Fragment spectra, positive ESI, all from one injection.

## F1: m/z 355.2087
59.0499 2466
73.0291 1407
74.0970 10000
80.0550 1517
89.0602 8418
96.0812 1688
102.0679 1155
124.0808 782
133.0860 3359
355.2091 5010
Fragments with one fitting formula: 133.0860 C6H13O3+, 96.0812 C6H10N+, 89.0602 C4H9O2+, 74.0970 C4H12N+, 73.0291 C3H5O2+. Retention 186 s.

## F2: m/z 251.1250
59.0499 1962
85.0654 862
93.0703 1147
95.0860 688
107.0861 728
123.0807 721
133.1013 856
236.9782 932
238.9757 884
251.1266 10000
C12H20NaO4+; most likely C12H20O4 as [M+Na]+. No structure assigned. This ion alone may not settle the call. (p = 0.85). Retention 187 s.
Peaks:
  59.0499 C3H7O+
  85.0654 C5H9O+
  93.0703 C7H9+
  95.0860 C7H11+
  107.0861 C8H11+
  123.0807 C8H11O+
  133.1013 C10H13+
  251.1266 C12H20NaO4+ (precursor)

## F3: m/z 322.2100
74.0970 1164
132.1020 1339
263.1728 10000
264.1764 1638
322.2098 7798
Fragments with one fitting formula: 132.1020 C6H14NO2+, 74.0970 C4H12N+. Retention 187 s.

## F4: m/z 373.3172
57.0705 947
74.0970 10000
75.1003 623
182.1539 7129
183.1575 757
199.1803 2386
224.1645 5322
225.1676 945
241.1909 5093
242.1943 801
Fragments with one fitting formula: 74.0970 C4H12N+, 57.0705 C4H9+. Retention 187 s.

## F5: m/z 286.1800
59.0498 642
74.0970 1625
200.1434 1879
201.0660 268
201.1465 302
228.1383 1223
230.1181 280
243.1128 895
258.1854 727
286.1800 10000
C18H24NO2+; most likely C18H23NO2 as [M+H]+. No structure assigned. (p = 0.71). Retention 189 s.
Peaks:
  59.0498 C3H7O+
  74.0970 C4H12N+
  200.1434 C14H18N+ (C4H6O2 lost)
  228.1383 C15H18NO+ (C3H6O lost)
  230.1181 C14H16NO2+ (C4H8 lost)
  258.1854 C17H24NO+ (CO lost)
  286.1800 C18H24NO2+ (precursor)

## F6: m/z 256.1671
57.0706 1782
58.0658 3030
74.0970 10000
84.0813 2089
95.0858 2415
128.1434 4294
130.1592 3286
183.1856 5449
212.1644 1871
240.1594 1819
Fragments with one fitting formula: 130.1592 C8H20N+, 128.1434 C8H18N+, 95.0858 C7H11+, 84.0813 C5H10N+, 74.0970 C4H12N+. Retention 191 s.

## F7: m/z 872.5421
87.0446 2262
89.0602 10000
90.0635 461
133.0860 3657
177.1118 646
Likely OCCOCCOCCOCCOCCOCCOCCOCCOCCOCCOCCOCCOCCOCCOCCOCCOCCOCCOCCO (C38H78O20, [M+NH4]+). (p = 0.73). Retention 191 s.
Candidates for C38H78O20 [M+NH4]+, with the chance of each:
  73% OCCOCCOCCOCCOCCOCCOCCOCCOCCOCCOCCOCCOCCOCCOCCOCCOCCOCCOCCO
  27% not listed
Peaks:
  87.0446 C4H7O2+
  89.0602 C4H9O2+ (*CCOCCO)
  133.0860 C6H13O3+ (*CCOCCOCCO)
  177.1118 C8H17O4+ (*CCOCCOCCOCCO)

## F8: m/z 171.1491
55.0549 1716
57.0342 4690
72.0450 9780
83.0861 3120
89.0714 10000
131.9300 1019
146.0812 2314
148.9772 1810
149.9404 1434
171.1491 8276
C9H19N2O+; most likely C9H18N2O as [M+H]+. No structure assigned. (p = 0.72). Retention 191 s.
Peaks:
  55.0549 C4H7+
  57.0342 C3H5O+
  72.0450 C3H6NO+ (C6H13N lost)
  83.0861 C6H11+ (C3H8N2O lost)
  89.0714 C3H9N2O+ (C6H10 lost)
  171.1491 C9H19N2O+ (precursor)

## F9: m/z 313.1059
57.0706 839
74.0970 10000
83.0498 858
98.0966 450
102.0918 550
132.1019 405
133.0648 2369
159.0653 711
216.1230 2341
Fragments with one fitting formula: 133.0648 C9H9O+, 102.0918 C5H12NO+, 83.0498 C5H7O+, 74.0970 C4H12N+. Ranked ion formulas (unconfirmed): C10H21N2O7S+ (70% of fragment height). Retention 192 s.

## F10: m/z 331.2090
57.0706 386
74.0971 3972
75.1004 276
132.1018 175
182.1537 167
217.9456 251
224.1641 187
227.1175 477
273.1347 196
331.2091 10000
Composition C15H32NaO6+; not identified further. This ion alone may not settle the call. Retention 193 s.

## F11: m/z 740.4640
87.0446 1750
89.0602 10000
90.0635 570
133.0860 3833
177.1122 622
Likely HO-PEG16-OH, OCCOCCOCCOCCOCCOCCOCCOCCOCCOCCOCCOCCOCCOCCOCCOCCO (C32H66O17, [M+NH4]+). Class: Organooxygen compounds. (p = 0.84). Retention 194 s.
Candidates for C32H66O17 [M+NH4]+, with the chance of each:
  84% HO-PEG16-OH, OCCOCCOCCOCCOCCOCCOCCOCCOCCOCCOCCOCCOCCOCCOCCOCCO
  16% not listed
Peaks:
  87.0446 C4H7O2+
  89.0602 C4H9O2+ (*CCOCCO)
  133.0860 C6H13O3+ (*CCOCCOCCO)
  177.1122 C8H17O4+ (*CCOCCOCCOCCO)

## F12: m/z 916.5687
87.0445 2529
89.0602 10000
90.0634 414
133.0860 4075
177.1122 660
Likely OCCOCCOCCOCCOCCOCCOCCOCCOCCOCCOCCOCCOCCOCCOCCOCCOCCOCCOCCOCCO (C40H82O21, [M+NH4]+). Class: Organooxygen compounds. (p = 0.77). Retention 195 s.
Candidates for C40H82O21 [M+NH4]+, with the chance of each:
  77% OCCOCCOCCOCCOCCOCCOCCOCCOCCOCCOCCOCCOCCOCCOCCOCCOCCOCCOCCOCCO
  23% not listed
Peaks:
  87.0445 C4H7O2+
  89.0602 C4H9O2+ (*CCOCCO)
  133.0860 C6H13O3+ (*CCOCCOCCO)
  177.1122 C8H17O4+ (*CCOCCOCCOCCO)

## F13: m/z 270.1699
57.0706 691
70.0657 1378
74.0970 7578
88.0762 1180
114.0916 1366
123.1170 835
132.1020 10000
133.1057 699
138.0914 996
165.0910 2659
C14H24NO4+; most likely C14H23NO4 as [M+H]+. No structure assigned. (p = 0.83). Retention 195 s.
Peaks:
  57.0706 C4H9+
  70.0657 C4H8N+
  74.0970 C4H12N+
  88.0762 C4H10NO+
  114.0916 C6H12NO+
  123.1170 C9H15+
  132.1020 C6H14NO2+
  138.0914 C8H12NO+
  165.0910 C10H13O2+

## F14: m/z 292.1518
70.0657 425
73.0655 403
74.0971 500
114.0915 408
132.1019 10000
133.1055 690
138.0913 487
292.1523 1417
C14H23NNaO4+; most likely C14H23NO4 as [M+Na]+. No structure assigned. This ion alone may not settle the call. (p = 0.78). Retention 196 s.
Peaks:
  70.0657 C4H8N+
  73.0655 C4H9O+
  74.0971 C4H12N+
  114.0915 C6H12NO+
  132.1019 C6H14NO2+
  138.0913 C8H12NO+
  292.1523 C14H23NNaO4+ (precursor)

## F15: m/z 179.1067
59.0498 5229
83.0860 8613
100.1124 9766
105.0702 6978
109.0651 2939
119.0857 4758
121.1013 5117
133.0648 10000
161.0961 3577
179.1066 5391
C11H15O2+; most likely C11H14O2 as [M+H]+. No structure assigned. (p = 0.77). Retention 199 s.
Peaks:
  59.0498 C3H7O+
  83.0860 C6H11+ (C5H4O2 lost)
  105.0702 C8H9+ (C3H6O2 lost)
  109.0651 C7H9O+ (C4H6O lost)
  119.0857 C9H11+ (C2H4O2 lost)
  121.1013 C9H13+ (C2H2O2 lost)
  133.0648 C9H9O+ (C2H6O lost)
  161.0961 C11H13O+ (H2O lost)
  179.1066 C11H15O2+ (precursor)

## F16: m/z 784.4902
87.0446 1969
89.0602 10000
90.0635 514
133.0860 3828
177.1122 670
Likely HO-PEG17-OH, OCCOCCOCCOCCOCCOCCOCCOCCOCCOCCOCCOCCOCCOCCOCCOCCOCCO (C34H70O18, [M+NH4]+). Class: Organooxygen compounds. (p = 0.87). Retention 200 s.
Candidates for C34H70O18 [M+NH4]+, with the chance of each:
  87% HO-PEG17-OH, OCCOCCOCCOCCOCCOCCOCCOCCOCCOCCOCCOCCOCCOCCOCCOCCOCCO
  13% not listed
Peaks:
  87.0446 C4H7O2+
  89.0602 C4H9O2+ (*CCOCCO)
  133.0860 C6H13O3+ (*CCOCCOCCO)
  177.1122 C8H17O4+ (*CCOCCOCCOCCO)

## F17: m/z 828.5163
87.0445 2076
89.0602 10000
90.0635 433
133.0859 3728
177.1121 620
Likely OCCOCCOCCOCCOCCOCCOCCOCCOCCOCCOCCOCCOCCOCCOCCOCCOCCOCCO (C36H74O19, [M+NH4]+). (p = 0.70). Retention 207 s.
Candidates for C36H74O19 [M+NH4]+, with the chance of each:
  70% OCCOCCOCCOCCOCCOCCOCCOCCOCCOCCOCCOCCOCCOCCOCCOCCOCCOCCO
  30% not listed
Peaks:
  87.0445 C4H7O2+
  89.0602 C4H9O2+ (*CCOCCO)
  133.0859 C6H13O3+ (*CCOCCOCCO)
  177.1121 C8H17O4+ (*CCOCCOCCOCCO)

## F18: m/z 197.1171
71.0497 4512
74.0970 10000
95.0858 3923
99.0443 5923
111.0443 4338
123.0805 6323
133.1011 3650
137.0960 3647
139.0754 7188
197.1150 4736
Composition C11H17O3+; not identified further. (p = 1.00). Retention 210 s.
Peaks:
  71.0497 C4H7O+
  95.0858 C7H11+
  99.0443 C5H7O2+ (C6H10O lost)
  111.0443 C6H7O2+ (C5H10O lost)
  123.0805 C8H11O+ (C3H6O2 lost)
  133.1011 C10H13+ (CH2O2 + H2O lost)
  137.0960 C9H13O+ (C2H4O2 lost)
  139.0754 C8H11O2+ (C3H6O lost)

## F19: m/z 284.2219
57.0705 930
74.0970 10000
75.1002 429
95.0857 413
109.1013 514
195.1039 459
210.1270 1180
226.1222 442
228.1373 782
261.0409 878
Tentative composition C16H30NO3+. (p = 0.87). Retention 211 s.
Peaks:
  57.0705 C4H9+
  74.0970 C4H12N+
  95.0857 C7H11+
  109.1013 C8H13+

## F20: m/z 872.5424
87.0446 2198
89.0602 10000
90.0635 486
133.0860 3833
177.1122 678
Likely OCCOCCOCCOCCOCCOCCOCCOCCOCCOCCOCCOCCOCCOCCOCCOCCOCCOCCOCCO (C38H78O20, [M+NH4]+). Class: Organooxygen compounds. (p = 0.73). Retention 213 s.
Candidates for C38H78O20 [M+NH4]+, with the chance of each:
  73% OCCOCCOCCOCCOCCOCCOCCOCCOCCOCCOCCOCCOCCOCCOCCOCCOCCOCCOCCO
  27% not listed
Peaks:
  87.0446 C4H7O2+
  89.0602 C4H9O2+ (*CCOCCO)
  133.0860 C6H13O3+ (*CCOCCOCCO)
  177.1122 C8H17O4+ (*CCOCCOCCOCCO)

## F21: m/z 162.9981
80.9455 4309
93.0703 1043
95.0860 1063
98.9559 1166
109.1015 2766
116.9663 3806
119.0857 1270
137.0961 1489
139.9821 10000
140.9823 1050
Likely inorganic or metal-containing ion. A better scan would help confirm this. (p = 0.78). Retention 214 s.

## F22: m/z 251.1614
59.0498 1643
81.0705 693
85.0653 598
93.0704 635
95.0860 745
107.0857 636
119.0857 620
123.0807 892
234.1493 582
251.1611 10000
Fragments with one fitting formula: 95.0860 C7H11+, 85.0653 C5H9O+, 81.0705 C6H9+, 59.0498 C3H7O+. Retention 216 s.

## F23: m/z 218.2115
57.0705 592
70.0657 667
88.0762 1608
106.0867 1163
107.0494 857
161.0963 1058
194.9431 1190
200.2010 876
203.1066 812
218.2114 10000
Tentative composition C12H28NO2+. Retention 216 s.

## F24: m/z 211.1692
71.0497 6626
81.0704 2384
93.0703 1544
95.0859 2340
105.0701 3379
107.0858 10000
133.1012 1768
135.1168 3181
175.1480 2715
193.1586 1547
C13H23O2+; most likely C13H22O2 as [M+H]+. No structure assigned. (p = 0.89). Retention 218 s.
Candidates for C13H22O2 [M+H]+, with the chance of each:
  9% CC(=O)CCC=C(C)CCC(=O)C(C)C (in silico)
  7% C=C1CCC(O)C(C)(C)C1CCC(C)=O
  4% 4-(4-hydroxy-2,6,6-trimethylcyclohexen-1-yl)butan-2-one, CC(=O)CCC1=C(C)CC(O)CC1(C)C
  80% not listed
Peaks:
  71.0497 C4H7O+
  81.0704 C6H9+
  93.0703 C7H9+
  95.0859 C7H11+
  105.0701 C8H9+
  107.0858 C8H11+
  133.1012 C10H13+ (C3H10O2 lost)
  135.1168 C10H15+ (C3H8O2 lost)
  175.1480 C13H19+ (2 H2O lost)
  193.1586 C13H21O+ (H2O lost)

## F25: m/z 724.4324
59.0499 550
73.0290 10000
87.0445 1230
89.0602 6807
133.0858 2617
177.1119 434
C31H66NO17+; most likely C31H62O17 as [M+NH4]+. No structure assigned. Class: Carboxylic acids and derivatives. (p = 0.82). Retention 218 s.
Candidates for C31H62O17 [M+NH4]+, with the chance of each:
  15% O=C(O)CCOCCOCCOCCOCCOCCOCCOCCOCCOCCOCCOCCOCCOCCOCCO
  10% O=COCCOCCOCCOCCOCCOCCOCCOCCOCCOCCOCCOCCOCCOCCOCCO (in silico)
  8% COC(=O)COCCOCCOCCOCCOCCOCCOCCOCCOCCOCCOCCOCCOCCOCCO
  67% not listed
Peaks:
  59.0499 C3H7O+
  73.0290 C3H5O2+
  87.0445 C4H7O2+
  89.0602 C4H9O2+
  133.0858 C6H13O3+
  177.1119 C8H17O4+

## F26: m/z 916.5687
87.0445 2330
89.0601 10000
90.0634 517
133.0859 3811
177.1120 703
Likely OCCOCCOCCOCCOCCOCCOCCOCCOCCOCCOCCOCCOCCOCCOCCOCCOCCOCCOCCOCCO (C40H82O21, [M+NH4]+). (p = 0.77). Retention 218 s.
Candidates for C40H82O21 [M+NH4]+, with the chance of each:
  77% OCCOCCOCCOCCOCCOCCOCCOCCOCCOCCOCCOCCOCCOCCOCCOCCOCCOCCOCCOCCO
  23% not listed
Peaks:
  87.0445 C4H7O2+
  89.0601 C4H9O2+ (*CCOCCO)
  133.0859 C6H13O3+ (*CCOCCOCCO)
  177.1120 C8H17O4+ (*CCOCCOCCOCCO)

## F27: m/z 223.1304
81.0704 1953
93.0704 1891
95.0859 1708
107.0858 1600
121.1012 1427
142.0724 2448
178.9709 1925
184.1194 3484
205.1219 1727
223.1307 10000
Fragments with one fitting formula: 95.0859 C7H11+, 81.0704 C6H9+. Retention 220 s.

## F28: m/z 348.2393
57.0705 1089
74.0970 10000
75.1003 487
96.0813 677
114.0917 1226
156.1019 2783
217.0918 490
Fragments with one fitting formula: 114.0917 C6H12NO+, 96.0813 C6H10N+, 74.0970 C4H12N+, 57.0705 C4H9+. Retention 220 s.

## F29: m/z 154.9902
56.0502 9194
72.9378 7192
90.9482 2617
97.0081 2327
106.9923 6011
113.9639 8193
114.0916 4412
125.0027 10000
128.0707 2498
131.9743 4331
Probably not a sample metabolite as such: iron adduct ion, FeC4H7N2O+. (p = 0.90). Retention 220 s.

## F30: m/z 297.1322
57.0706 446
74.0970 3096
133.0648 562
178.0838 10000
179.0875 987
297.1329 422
Tentative composition C15H21O6+. A better scan would help confirm this. (p = 0.58). Retention 221 s.
Peaks:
  57.0706 C4H9+
  133.0648 C9H9O+
  297.1329 C15H21O6+ (precursor)

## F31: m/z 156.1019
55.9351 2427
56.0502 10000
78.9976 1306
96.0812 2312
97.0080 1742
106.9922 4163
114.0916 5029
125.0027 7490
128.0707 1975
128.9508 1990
C8H14NO2+; most likely C8H13NO2 as [M+H]+. No structure assigned. (p = 0.85). Retention 222 s.
Peaks:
  56.0502 C3H6N+
  96.0812 C6H10N+ (C2H4O2 lost)
  114.0916 C6H12NO+ (C2H2O lost)
  128.0707 C6H10NO2+ (C2H4 lost)

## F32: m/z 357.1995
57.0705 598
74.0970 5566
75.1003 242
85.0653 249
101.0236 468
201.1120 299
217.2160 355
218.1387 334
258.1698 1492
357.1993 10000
Fragments with one fitting formula: 101.0236 C4H5O3+, 74.0970 C4H12N+, 57.0705 C4H9+. Ranked ion formulas (unconfirmed): C21H29N2OS+ (46% of fragment height). Retention 222 s.

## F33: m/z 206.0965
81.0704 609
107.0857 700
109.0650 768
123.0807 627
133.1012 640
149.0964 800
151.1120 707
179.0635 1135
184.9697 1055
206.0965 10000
Fragments with one fitting formula: 81.0704 C6H9+. Retention 222 s.

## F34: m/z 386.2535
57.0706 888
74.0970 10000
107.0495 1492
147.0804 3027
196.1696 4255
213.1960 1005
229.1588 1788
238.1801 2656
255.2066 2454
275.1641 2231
Tentative composition C20H36NO6+. (p = 0.79). Retention 225 s.
Peaks:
  57.0706 C4H9+
  107.0495 C7H7O+
  147.0804 C10H11O+
  196.1696 C12H22NO+
  238.1801 C14H24NO2+
  275.1641 C17H23O3+

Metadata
Source given for the study: environmental samples
MS platform: Q Exactive HF
Preparation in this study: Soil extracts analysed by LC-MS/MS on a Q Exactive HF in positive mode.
Sample metadata: material: forest soil; method: positive mode LC-MS/MS, Q Exactive HF; setting: forest
Data set: Tuebingen Forest Soil Meta-Metabolome
Keywords: Soil, Meta-Metabolome
